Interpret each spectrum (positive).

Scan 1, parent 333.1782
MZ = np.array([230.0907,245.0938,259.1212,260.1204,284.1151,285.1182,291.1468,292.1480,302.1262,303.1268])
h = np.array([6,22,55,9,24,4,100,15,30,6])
Reads as metal adduct ion. Estimated probability 0.52. RT = 2.2 min

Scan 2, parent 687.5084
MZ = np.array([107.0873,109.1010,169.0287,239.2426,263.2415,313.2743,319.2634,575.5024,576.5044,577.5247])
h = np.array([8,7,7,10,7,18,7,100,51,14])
Reads as inorganic or metal-containing ion. This scan alone may not settle the call. Estimated probability 0.55. RT = 7.0 min

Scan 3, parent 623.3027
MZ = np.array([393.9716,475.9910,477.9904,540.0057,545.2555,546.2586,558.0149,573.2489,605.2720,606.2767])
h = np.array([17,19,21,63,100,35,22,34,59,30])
Tentative composition C39H43O7+. The call may need more than this one scan. RT = 7.5 min

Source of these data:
The study covers: Solanum lycopersicum, Capsicum annuum, Solanum umbelliferum
Mass spectrometer: micrOTOF-Q II
Sample: material: yellow leaf; extract: ethyl acetate:methanol:water 2:2:1
Dataset: 3D Nightshades MTQ
